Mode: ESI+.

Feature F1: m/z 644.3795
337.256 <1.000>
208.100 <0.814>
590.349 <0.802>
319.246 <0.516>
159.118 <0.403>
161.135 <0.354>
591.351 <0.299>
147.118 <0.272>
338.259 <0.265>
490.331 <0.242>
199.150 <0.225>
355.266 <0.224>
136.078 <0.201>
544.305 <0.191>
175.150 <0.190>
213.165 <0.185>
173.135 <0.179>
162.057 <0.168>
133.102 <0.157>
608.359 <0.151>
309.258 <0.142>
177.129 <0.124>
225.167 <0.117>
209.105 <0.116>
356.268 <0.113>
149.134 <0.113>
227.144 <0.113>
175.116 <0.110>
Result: Neutral losses: 2 H2O to 608.359, 3 H2O to 590.349. Low-mass fragments fit 173.135 C13H17+, 159.118 C12H15+, 149.134 C11H17+, 147.118 C11H15+, 133.102 C10H13+. Formula: undetermined. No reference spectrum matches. Elutes at 357 s.

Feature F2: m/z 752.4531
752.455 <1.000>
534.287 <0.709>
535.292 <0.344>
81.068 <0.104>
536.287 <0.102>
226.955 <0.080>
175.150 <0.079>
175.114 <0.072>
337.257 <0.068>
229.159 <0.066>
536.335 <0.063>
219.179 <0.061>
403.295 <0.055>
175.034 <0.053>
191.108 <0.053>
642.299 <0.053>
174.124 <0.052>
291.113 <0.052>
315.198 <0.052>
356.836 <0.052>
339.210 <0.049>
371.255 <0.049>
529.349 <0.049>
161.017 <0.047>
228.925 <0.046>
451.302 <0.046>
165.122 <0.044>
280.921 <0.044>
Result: Low-mass fragments fit 174.124 C7H16N3O2+. Formula: undetermined. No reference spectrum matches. Elutes at 388 s.

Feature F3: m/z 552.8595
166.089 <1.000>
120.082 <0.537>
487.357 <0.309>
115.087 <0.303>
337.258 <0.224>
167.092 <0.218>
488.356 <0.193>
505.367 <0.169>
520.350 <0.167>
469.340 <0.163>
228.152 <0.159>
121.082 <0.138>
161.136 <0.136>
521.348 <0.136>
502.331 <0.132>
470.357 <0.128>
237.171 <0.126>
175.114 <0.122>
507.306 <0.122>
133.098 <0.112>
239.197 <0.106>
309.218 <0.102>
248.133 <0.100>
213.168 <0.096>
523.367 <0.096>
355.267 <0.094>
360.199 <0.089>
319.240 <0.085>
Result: Low-mass fragments fit 120.082 C8H10N+, 115.087 C5H11N2O+. Possible markers: 120.082 (phenylalanine immonium). Formula: undetermined. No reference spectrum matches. Elutes at 363 s.

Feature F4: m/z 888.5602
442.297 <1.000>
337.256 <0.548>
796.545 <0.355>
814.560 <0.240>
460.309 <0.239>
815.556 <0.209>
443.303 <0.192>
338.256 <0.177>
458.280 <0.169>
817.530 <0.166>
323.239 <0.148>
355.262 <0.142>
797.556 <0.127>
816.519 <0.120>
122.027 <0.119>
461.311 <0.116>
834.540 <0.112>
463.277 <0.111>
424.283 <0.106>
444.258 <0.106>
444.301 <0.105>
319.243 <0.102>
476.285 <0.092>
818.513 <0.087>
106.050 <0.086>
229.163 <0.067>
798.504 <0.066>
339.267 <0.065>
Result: Neutral losses: C2H2O3 to 814.560. Low-mass fragments fit 106.050 C3H8NO3+. Formula: undetermined. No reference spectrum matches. Elutes at 353 s.

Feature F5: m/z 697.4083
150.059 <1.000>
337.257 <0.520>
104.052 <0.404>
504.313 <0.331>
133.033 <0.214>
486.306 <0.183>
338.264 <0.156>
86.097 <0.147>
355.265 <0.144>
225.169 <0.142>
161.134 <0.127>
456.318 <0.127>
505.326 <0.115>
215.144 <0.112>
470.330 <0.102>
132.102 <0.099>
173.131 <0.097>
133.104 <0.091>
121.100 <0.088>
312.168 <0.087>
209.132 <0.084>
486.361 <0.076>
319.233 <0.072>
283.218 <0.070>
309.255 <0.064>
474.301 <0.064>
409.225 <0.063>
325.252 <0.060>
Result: Low-mass fragments fit 161.134 C12H17+, 86.097 C5H12N+. Formula: undetermined. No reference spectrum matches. Elutes at 359 s.

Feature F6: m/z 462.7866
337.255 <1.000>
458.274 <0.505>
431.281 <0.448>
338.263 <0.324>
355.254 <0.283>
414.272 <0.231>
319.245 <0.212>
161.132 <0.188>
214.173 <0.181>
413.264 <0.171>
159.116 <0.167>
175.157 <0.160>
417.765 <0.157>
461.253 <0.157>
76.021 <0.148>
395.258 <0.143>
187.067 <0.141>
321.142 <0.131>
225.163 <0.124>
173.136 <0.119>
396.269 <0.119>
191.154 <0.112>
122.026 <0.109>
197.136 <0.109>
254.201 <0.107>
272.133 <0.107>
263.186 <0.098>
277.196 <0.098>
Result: Formula: undetermined. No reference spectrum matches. Elutes at 371 s.

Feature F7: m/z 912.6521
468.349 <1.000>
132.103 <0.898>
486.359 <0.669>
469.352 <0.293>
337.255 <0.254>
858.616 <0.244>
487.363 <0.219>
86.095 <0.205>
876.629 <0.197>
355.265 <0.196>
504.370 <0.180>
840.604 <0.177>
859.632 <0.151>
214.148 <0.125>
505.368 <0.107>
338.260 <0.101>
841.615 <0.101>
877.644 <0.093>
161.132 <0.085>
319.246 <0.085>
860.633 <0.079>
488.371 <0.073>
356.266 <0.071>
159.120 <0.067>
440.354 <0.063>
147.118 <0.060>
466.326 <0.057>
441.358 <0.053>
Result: Low-mass fragments fit 147.118 C11H15+, 132.103 C6H14NO2+. Formula: undetermined. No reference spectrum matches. Elutes at 397 s.

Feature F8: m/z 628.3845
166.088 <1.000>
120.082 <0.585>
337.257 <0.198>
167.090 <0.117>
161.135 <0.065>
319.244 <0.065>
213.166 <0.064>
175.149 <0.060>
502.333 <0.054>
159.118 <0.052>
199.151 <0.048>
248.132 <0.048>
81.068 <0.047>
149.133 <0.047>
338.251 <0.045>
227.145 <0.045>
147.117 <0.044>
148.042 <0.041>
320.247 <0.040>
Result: Low-mass fragments fit 166.088 C9H12NO2+, 159.118 C12H15+, 120.082 C8H10N+. Possible markers: 120.082 (phenylalanine immonium). Formula: undetermined. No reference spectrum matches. Elutes at 381 s.

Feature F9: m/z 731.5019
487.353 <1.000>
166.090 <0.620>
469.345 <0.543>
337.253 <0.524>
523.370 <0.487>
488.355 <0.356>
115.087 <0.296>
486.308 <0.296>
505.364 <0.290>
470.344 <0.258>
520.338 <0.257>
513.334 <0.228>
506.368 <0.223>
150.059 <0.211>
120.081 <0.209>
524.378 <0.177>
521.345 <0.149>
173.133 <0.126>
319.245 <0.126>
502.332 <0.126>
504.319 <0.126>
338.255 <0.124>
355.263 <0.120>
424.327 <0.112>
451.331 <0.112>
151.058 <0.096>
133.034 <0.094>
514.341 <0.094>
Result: Low-mass fragments fit 173.133 C13H17+, 120.081 C8H10N+, 115.087 C5H11N2O+. Possible markers: 120.081 (phenylalanine immonium). Formula: undetermined. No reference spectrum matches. Elutes at 357 s.

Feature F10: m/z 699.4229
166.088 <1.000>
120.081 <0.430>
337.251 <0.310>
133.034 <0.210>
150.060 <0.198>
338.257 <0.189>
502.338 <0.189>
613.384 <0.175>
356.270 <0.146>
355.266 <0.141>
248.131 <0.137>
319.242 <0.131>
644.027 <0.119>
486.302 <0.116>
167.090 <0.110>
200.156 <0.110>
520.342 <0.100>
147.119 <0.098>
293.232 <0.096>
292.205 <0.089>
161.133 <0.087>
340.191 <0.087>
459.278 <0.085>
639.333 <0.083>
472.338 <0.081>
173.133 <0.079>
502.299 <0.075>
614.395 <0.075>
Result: Low-mass fragments fit 173.133 C13H17+, 166.088 C9H12NO2+, 161.133 C12H17+, 120.081 C8H10N+. Possible markers: 120.081 (phenylalanine immonium). Formula: undetermined. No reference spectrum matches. Elutes at 364 s.

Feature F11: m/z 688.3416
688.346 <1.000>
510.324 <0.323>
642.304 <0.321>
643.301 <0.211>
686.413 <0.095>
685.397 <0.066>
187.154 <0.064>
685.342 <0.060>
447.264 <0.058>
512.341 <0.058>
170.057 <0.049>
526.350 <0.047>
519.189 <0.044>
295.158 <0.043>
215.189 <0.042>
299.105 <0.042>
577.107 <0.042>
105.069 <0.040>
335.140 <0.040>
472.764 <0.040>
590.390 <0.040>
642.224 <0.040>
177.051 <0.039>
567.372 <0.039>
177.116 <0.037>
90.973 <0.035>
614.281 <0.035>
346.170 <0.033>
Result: Neutral losses: C2H6O to 642.304. Formula: undetermined. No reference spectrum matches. Elutes at 358 s.

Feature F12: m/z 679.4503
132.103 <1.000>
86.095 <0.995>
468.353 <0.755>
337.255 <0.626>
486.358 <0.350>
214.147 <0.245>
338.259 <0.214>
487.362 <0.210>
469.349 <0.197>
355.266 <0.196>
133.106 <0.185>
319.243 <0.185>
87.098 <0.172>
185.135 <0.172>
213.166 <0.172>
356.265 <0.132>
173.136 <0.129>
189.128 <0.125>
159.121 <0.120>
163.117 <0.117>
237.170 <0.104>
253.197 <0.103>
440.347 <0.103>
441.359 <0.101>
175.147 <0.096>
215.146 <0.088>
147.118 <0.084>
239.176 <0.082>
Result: Low-mass fragments fit 147.118 C11H15+. Formula: undetermined. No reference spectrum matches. Elutes at 372 s.

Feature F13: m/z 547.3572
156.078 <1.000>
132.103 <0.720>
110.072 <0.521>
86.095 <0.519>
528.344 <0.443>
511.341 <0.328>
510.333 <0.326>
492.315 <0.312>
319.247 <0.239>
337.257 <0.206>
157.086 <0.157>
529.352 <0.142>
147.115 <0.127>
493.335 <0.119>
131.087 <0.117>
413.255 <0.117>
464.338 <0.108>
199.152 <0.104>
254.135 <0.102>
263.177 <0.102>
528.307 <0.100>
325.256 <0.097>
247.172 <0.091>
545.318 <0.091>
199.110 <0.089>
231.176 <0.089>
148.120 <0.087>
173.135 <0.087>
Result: Neutral losses: 2 H2O to 511.341. Low-mass fragments fit 131.087 C10H11+. Ranked ion formulas (unconfirmed): C31H51N2O4S+, score 0.17. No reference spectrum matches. Elutes at 364 s.

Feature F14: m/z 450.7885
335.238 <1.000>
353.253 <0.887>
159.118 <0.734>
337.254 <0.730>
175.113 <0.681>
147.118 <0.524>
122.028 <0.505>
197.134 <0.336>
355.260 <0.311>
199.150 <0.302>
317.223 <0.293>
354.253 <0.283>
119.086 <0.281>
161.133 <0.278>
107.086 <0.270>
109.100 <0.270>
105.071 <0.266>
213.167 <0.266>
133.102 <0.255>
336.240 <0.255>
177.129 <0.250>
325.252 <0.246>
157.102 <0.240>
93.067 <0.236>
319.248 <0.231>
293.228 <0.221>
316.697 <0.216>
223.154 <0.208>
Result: Low-mass fragments fit 161.133 C12H17+, 159.118 C12H15+, 157.102 C12H13+, 147.118 C11H15+, 133.102 C10H13+, 119.086 C9H11+, 107.086 C8H11+, 105.071 C8H9+. Formula: undetermined. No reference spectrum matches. Elutes at 366 s.

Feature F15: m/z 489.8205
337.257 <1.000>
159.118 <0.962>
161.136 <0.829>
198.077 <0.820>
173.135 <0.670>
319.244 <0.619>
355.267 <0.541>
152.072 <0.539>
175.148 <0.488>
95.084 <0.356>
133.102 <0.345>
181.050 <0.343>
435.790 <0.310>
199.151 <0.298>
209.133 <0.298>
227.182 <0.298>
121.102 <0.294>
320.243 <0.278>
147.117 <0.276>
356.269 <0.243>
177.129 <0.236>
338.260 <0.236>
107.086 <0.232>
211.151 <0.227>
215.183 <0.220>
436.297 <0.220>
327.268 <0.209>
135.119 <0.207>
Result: Neutral losses: 3 H2O to 435.790. Low-mass fragments fit 159.118 C12H15+, 152.072 C8H10NO2+, 147.117 C11H15+, 133.102 C10H13+, 121.102 C9H13+, 107.086 C8H11+. Formula: undetermined. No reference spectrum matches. Elutes at 348 s.

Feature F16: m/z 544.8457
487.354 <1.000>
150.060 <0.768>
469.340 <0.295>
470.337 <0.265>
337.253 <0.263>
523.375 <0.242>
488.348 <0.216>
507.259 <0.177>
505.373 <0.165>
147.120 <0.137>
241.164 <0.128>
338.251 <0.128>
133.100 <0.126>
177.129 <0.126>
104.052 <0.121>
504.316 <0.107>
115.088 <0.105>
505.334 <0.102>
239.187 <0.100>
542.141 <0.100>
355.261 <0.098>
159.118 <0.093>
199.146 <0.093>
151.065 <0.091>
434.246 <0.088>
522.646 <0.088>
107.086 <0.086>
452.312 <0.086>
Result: Low-mass fragments fit 159.118 C12H15+, 115.088 C5H11N2O+, 107.086 C8H11+. Formula: undetermined. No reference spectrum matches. Elutes at 347 s.

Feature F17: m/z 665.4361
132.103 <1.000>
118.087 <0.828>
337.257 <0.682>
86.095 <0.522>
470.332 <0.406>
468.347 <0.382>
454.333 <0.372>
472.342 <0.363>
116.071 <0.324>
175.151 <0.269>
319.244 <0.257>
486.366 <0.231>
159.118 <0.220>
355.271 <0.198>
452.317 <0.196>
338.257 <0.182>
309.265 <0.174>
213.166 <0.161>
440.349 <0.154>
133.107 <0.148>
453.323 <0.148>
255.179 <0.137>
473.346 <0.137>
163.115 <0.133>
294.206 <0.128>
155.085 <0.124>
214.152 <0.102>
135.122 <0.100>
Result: Low-mass fragments fit 159.118 C12H15+, 132.103 C6H14NO2+, 118.087 C5H12NO2+, 116.071 C5H10NO2+. Formula: undetermined. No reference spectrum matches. Elutes at 362 s.

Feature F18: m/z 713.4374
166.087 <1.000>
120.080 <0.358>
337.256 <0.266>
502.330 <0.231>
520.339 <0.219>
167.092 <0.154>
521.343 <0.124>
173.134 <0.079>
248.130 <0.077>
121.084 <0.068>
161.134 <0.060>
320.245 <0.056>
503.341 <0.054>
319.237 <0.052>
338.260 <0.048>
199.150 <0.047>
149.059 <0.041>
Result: Low-mass fragments fit 173.134 C13H17+, 161.134 C12H17+. Formula: undetermined. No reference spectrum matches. Elutes at 374 s.

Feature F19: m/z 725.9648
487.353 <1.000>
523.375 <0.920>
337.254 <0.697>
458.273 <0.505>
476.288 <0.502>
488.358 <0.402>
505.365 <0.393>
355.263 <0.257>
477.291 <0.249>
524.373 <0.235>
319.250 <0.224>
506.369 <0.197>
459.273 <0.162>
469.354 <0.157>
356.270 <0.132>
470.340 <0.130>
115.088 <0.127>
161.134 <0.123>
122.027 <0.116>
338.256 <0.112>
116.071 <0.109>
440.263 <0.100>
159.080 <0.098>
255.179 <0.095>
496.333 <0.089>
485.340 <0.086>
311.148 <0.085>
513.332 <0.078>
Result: Low-mass fragments fit 161.134 C12H17+, 116.071 C5H10NO2+, 115.088 C5H11N2O+. Formula: undetermined. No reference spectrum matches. Elutes at 384 s.

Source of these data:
Acquired on: maXis
Sample: run type: standard; method: maXis Q-ToF LC-MS/MS; material: synthetic conjugated bile acid mixture (bile acids CA, CDCA, DCA, HDCA, UDCA, muricholic acids with amino acids)
Project: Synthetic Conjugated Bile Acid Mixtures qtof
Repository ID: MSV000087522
